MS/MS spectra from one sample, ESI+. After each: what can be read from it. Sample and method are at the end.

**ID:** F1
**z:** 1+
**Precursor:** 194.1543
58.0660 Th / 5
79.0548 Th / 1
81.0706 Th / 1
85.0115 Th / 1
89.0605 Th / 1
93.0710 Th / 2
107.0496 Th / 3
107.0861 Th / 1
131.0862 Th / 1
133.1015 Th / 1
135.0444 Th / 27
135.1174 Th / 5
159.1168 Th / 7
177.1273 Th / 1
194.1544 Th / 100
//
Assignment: Likely formula C12H19NO ([M+H]+, ion C12H20NO+). Elutes at 4.2 min.

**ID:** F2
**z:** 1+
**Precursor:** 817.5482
107.0495 Th / 6 (C7H7O+)
163.1120 Th / 57 (C11H15O+)
179.1070 Th / 16 (C11H15O2+)
203.1430 Th / 8
217.1585 Th / 6
219.1747 Th / 100 (C15H23O+)
220.1776 Th / 7
632.3332 Th / 10
688.3950 Th / 11
//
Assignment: Tentative composition C48H73N4O7+. Estimated probability 0.67. Elutes at 4.2 min.
Possible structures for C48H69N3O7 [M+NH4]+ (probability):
CC(C)(C)c1cc(Cn2c(=O)n(Cc3cc(C(C)(C)C)c(O)c(C(C)(C)C)c3)c(=O)n(Cc3cc(C(C)(C)C)c(O)c(C(C)(C)CO)c3)c2=O)cc(C(C)(C)C)c1O (in silico) 0.07
CC(C)(C)c1cc(Cn2c(=O)n(Cc3cc(C(C)(C)C)c(O)c(C(C)(C)C)c3)c(=O)n(Cc3cc(C(C)(C)C)c(O)c(C(C)(C)C)c3O)c2=O)cc(C(C)(C)C)c1O (in silico) 0.05
CC(C)(C)c1cc(Cn2c(=O)n(Cc3cc(C(C)(C)C)c(O)c(C(C)(C)C)c3)c(=O)n(C(O)c3cc(C(C)(C)C)c(O)c(C(C)(C)C)c3)c2=O)cc(C(C)(C)C)c1O (in silico) 0.04
not listed 0.84

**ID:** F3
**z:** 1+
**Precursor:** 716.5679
57.0708 Th / 14 (C4H9+)
71.0864 Th / 52 (C5H11+)
85.1019 Th / 32 (C6H13+)
87.0447 Th / 10 (C4H7O2+)
89.0604 Th / 100
121.0650 Th / 27 (C8H9O+)
133.0864 Th / 58
135.0809 Th / 16 (C9H11O+)
147.0809 Th / 16 (C10H11O+)
149.0964 Th / 19 (C10H13O+)
163.1116 Th / 4
165.0911 Th / 9 (C10H13O2+)
177.1124 Th / 13
291.2327 Th / 14 (C19H31O2+)
417.3737 Th / 13
447.2604 Th / 5 (C22H39O9+)
573.3992 Th / 40
699.5406 Th / 23
716.5677 Th / 32 (C40H78NO9+ precursor)
//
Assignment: [M+NH4]+ of C40H74O9; a weak lead is CCCCCCCCCCCCCCCCCCc1ccc(OCCOCCOCCOCCOCCOCCOCCOCCO)cc1 or something close to it. Likely class: Phenol ethers. Estimated probability 0.52. Elutes at 4.2 min.
Possible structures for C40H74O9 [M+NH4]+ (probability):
CCCCCCCCCCCCCCCCCCc1ccc(OCCOCCOCCOCCOCCOCCOCCOCCO)cc1 0.12
not listed 0.88

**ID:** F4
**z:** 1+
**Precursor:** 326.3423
57.0708 Th / 2 (C4H9+)
60.0818 Th / 2 (C3H10N+)
263.2885 Th / 3
284.2951 Th / 4 (C18H38NO+ (C3H6 lost))
326.3423 Th / 100 (C21H44NO+ precursor)
//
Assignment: Likely formula C21H43NO ([M+H]+, ion C21H44NO+). Estimated probability 0.74. Elutes at 4.3 min.
Possible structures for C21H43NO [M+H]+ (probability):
N-propyloctadecanamide, CCCCCCCCCCCCCCCCCC(=O)NCCC 0.33
N-propan-2-yloctadecanamide, CCCCCCCCCCCCCCCCCC(=O)NC(C)C 0.15
not listed 0.52

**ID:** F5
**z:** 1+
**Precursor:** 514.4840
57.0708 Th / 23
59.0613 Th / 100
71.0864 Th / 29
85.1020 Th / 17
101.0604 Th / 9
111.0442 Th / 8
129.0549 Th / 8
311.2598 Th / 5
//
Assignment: Composition C31H64NO4+; not identified further. Another ion of the same compound would help confirm this. Much of the strong signal is not assigned to this ion. Elutes at 4.4 min.

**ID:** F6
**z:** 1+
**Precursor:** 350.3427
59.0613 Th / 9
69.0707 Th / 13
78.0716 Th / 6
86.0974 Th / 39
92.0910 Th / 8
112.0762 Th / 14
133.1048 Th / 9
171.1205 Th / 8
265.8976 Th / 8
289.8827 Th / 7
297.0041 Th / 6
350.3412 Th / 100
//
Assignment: Candidate ion formulas, none certain: C23H44NO+ (38% of fragment height). Top candidate: [M+H]+ of C23H43NO. If C23H44NO+: fragment formulas: 112.0762 C6H10NO+, 86.0974 C5H12N+, 69.0707 C5H9+. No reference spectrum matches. Elutes at 4.4 min.

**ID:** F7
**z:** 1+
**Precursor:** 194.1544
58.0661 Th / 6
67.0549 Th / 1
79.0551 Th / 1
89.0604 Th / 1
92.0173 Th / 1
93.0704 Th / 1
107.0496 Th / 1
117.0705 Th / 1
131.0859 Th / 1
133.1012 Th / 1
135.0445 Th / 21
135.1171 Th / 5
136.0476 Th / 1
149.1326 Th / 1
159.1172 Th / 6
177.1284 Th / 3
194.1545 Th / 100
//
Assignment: Likely formula C12H19NO ([M+H]+, ion C12H20NO+). Elutes at 4.5 min.

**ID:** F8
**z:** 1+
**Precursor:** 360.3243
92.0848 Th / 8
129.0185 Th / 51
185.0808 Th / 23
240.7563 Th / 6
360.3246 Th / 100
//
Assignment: Composition C22H43NNaO+; not identified further. Another ion of the same compound would help confirm this. Elutes at 4.5 min.

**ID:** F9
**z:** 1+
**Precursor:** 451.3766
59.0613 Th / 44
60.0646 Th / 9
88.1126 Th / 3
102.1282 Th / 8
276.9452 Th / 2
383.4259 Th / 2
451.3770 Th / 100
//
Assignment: By mass alone: 102.1282 C6H16N+, 88.1126 C5H14N+, 59.0613 C2H7N2+. Formula: undetermined. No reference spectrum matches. Elutes at 4.6 min.

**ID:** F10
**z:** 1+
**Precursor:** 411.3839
59.0613 Th / 27
67.0551 Th / 20 (C5H7+)
74.0972 Th / 26
88.1128 Th / 22
92.0844 Th / 11
109.1018 Th / 100 (C8H13+)
127.1122 Th / 7 (C8H15O+)
259.0989 Th / 5
361.1011 Th / 5
//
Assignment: Tentative composition C26H51O3+. Estimated probability 0.72. Elutes at 4.6 min.
Possible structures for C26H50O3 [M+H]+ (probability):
6-(oxiran-2-yl)hexyl octadecanoate, CCCCCCCCCCCCCCCCCC(=O)OCCCCCCC1CO1 0.20
4-(oxolan-2-yl)butan-2-yl octadecanoate, CCCCCCCCCCCCCCCCCC(=O)OC(C)CCC1CCCO1 0.12
octyl (Z,12R)-12-hydroxyoctadec-9-enoate, CCCCCCCCOC(=O)CCCCCCCC=CCC(O)CCCCCC 0.05
not listed 0.63

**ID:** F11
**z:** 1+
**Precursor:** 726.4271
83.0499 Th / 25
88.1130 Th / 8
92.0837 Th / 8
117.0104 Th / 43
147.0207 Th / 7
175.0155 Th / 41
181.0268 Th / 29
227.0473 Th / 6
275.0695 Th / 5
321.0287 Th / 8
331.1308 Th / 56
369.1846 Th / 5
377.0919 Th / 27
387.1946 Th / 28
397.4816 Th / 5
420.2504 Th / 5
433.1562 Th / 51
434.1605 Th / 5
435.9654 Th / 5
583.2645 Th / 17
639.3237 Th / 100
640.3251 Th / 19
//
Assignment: By mass alone: 88.1130 C5H14N+, 83.0499 C5H7O+. Formula: undetermined. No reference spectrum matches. Elutes at 4.7 min.

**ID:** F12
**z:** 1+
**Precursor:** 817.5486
203.1435 Th / 5 (C14H19O+)
217.1591 Th / 12 (C15H21O+)
219.1746 Th / 100 (C15H23O+)
220.1779 Th / 7
260.1648 Th / 11
346.1764 Th / 8
564.3441 Th / 6 (C33H46N3O5+)
//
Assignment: Likely formula C48H69N3O7 ([M+NH4]+, ion C48H73N4O7+). Estimated probability 0.77. Elutes at 4.7 min.
Possible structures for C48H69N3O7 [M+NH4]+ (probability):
CC(C)(C)c1cc(Cn2c(=O)n(Cc3cc(C(C)(C)C)c(O)c(C(C)(C)C)c3)c(=O)n(Cc3cc(C(C)(C)C)c(O)c(C(C)(C)CO)c3)c2=O)cc(C(C)(C)C)c1O (in silico) 0.06
CC(C)(C)c1cc(Cn2c(=O)n(Cc3cc(C(C)(C)C)c(O)c(C(C)(C)C)c3)c(=O)n(C(O)c3cc(C(C)(C)C)c(O)c(C(C)(C)C)c3)c2=O)cc(C(C)(C)C)c1O (in silico) 0.06
not listed 0.88

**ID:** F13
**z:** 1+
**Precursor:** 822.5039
152.0070 Th / 8 (C3H3N3NaO3+)
164.0068 Th / 20 (C4H3N3NaO3+)
203.1431 Th / 12 (C12H17N3+•)
219.1747 Th / 100 (C15H23O+)
220.1777 Th / 10
241.1567 Th / 8
282.1468 Th / 7
325.1523 Th / 13
368.1586 Th / 23 (C18H23N3NaO4+)
386.1702 Th / 9 (C18H25N3NaO5+)
586.3277 Th / 8 (C33H45N3NaO5+)
822.5040 Th / 59 (C48H69N3NaO7+ precursor)
//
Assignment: Tentative composition C48H69N3NaO7+. Estimated probability 0.70. Elutes at 4.7 min.
Possible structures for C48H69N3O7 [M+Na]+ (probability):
CC(C)(C)c1cc(Cn2c(=O)n(Cc3cc(C(C)(C)C)c(O)c(C(C)(C)C)c3)c(=O)n(C(O)c3cc(C(C)(C)C)c(O)c(C(C)(C)C)c3)c2=O)cc(C(C)(C)C)c1O (in silico) 0.09
CC(C)(C)c1cc(Cn2c(=O)n(Cc3cc(C(C)(C)C)c(O)c(C(C)(C)C)c3)c(=O)n(Cc3cc(C(C)(C)C)c(O)c(C(C)(C)CO)c3)c2=O)cc(C(C)(C)C)c1O (in silico) 0.05
not listed 0.86

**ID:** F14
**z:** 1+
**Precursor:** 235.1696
56.0504 Th / 3
57.0708 Th / 19 (C4H9+ (C11H14O2 lost))
104.0714 Th / 10
113.0603 Th / 5 (C6H9O2+ (C9H14 lost))
179.1070 Th / 28 (C11H15O2+ (C4H8 lost))
194.1545 Th / 2
235.1695 Th / 100 (C15H23O2+ precursor)
//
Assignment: Likely formula C15H22O2 ([M+H]+, ion C15H23O2+). This scan alone may not settle the call. Estimated probability 0.77. Elutes at 4.7 min.
Possible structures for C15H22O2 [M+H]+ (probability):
3,5-Ditert-butyl-4-hydroxybenzaldehyde, CC(C)(C)c1cc(C=O)cc(C(C)(C)C)c1O 0.20
Petasol, C=C(C)C1CC2(C)C(=CC1=O)CCC(O)C2C 0.18
3,5-Di-tert-butylsalicylaldehyde, CC(C)(C)c1cc(C=O)c(O)c(C(C)(C)C)c1 0.05
not listed 0.57

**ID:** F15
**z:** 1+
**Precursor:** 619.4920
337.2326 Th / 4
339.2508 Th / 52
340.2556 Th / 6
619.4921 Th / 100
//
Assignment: Tentative composition C36H68NaO6+. Another ion of the same compound would help confirm this. Elutes at 4.7 min.

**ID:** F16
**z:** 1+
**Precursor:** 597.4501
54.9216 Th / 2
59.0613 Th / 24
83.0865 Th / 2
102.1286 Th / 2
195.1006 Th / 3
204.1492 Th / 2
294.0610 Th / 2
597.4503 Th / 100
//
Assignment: By mass alone: 102.1286 C6H16N+, 83.0865 C6H11+, 59.0613 C2H7N2+. Formula: undetermined. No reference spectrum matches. Elutes at 4.7 min.

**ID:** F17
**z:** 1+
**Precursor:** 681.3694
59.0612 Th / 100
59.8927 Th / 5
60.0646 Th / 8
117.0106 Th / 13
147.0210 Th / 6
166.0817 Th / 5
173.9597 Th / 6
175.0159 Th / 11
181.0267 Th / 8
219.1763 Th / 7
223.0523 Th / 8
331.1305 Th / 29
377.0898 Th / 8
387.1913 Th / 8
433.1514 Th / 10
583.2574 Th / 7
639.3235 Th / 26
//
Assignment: Mass differences fit C3H6 to 639.3235. By mass alone: 59.0612 C2H7N2+. Formula: undetermined. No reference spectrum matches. Elutes at 4.7 min.

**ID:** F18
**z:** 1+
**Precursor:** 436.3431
57.0708 Th / 7 (C4H9+)
71.0863 Th / 16 (C5H11+)
149.0236 Th / 100 (C8H5O3+)
167.0343 Th / 17 (C8H7O4+)
//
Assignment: Likely formula C26H42O4 ([M+NH4]+, ion C26H46NO4+). Likely class: Benzene and substituted derivatives. Estimated probability 0.93. Elutes at 4.7 min.
Possible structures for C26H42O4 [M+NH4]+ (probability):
Dinonyl phthalate, CCCCCCCCCOC(=O)c1ccccc1C(=O)OCCCCCCCCC 0.11
Octyl decyl phthalate, CCCCCCCCCCOC(=O)c1ccccc1C(=O)OCCCCCCCC 0.05
1-O-heptyl 2-O-undecyl benzene-1,2-dicarboxylate, CCCCCCCCCCCOC(=O)c1ccccc1C(=O)OCCCCCCC 0.04
bis(2-ethylheptyl) benzene-1,2-dicarboxylate, CCCCCC(CC)COC(=O)c1ccccc1C(=O)OCC(CC)CCCCC 0.03
not listed 0.77

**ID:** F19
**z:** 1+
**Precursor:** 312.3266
57.0708 Th / 6 (C4H9+)
60.0453 Th / 20 (C2H6NO+)
71.0863 Th / 3 (C5H11+)
85.1019 Th / 1 (C6H13+)
92.0909 Th / 3
269.9027 Th / 1
305.7823 Th / 1
312.3268 Th / 100 (C20H42NO+ precursor)
//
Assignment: [M+H]+ of C20H41NO; a weak lead is N-octadecylacetamide, CCCCCCCCCCCCCCCCCCNC(C)=O or something close to it. Estimated probability 0.68. Elutes at 4.8 min.
Possible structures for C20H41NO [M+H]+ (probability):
N-octadecylacetamide, CCCCCCCCCCCCCCCCCCNC(C)=O 0.68
not listed 0.32

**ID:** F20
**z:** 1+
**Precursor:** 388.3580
59.0612 Th / 8
72.9908 Th / 7
105.0705 Th / 100 (C8H9+)
122.0966 Th / 48 (C8H12N+)
129.0556 Th / 12
229.1985 Th / 7
388.3583 Th / 58 (C26H46NO+ precursor)
//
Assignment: [M+H]+ of C26H45NO; a weak lead is N-(2-phenylethyl)octadecanamide, CCCCCCCCCCCCCCCCCC(=O)NCCc1ccccc1 or something close to it. This structure is predicted, not taken from a compound database. Likely class: Fatty Acyls. Estimated probability 0.66. Elutes at 4.8 min.
Possible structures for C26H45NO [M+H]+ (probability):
N-(2-phenylethyl)octadecanamide, CCCCCCCCCCCCCCCCCC(=O)NCCc1ccccc1 (in silico) 0.66
not listed 0.34

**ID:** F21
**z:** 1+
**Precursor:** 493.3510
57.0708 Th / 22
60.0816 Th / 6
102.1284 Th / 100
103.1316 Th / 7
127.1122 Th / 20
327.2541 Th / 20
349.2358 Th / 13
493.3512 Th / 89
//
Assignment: Composition C27H50NaO6+; not identified further. Elutes at 4.8 min.

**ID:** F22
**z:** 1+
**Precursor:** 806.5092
152.0071 Th / 61 (C3H3N3NaO3+)
203.1429 Th / 5
219.1747 Th / 100 (C15H23O+)
220.1787 Th / 15
241.1570 Th / 25
370.1749 Th / 42 (C18H25N3NaO4+)
806.5101 Th / 63 (C48H69N3NaO6+ precursor)
//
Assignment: [M+Na]+ of C48H69N3O6; best candidate, uncertain: Irganox 3114, CC(C)(C)c1cc(Cn2c(=O)n(Cc3cc(C(C)(C)C)c(O)c(C(C)(C)C)c3)c(=O)n(Cc3cc(C(C)(C)C)c(O)c(C(C)(C)C)c3)c2=O)cc(C(C)(C)C)c1O. Likely class: Benzene and substituted derivatives. Estimated probability 0.69. Elutes at 4.8 min.
Possible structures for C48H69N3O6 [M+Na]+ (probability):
Irganox 3114, CC(C)(C)c1cc(Cn2c(=O)n(Cc3cc(C(C)(C)C)c(O)c(C(C)(C)C)c3)c(=O)n(Cc3cc(C(C)(C)C)c(O)c(C(C)(C)C)c3)c2=O)cc(C(C)(C)C)c1O 0.69
not listed 0.31

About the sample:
Organism: Homo sapiens
Run details: method: positive mode (ESI+); extract: chloroform/methanol (2:1); material: plasma
Dataset: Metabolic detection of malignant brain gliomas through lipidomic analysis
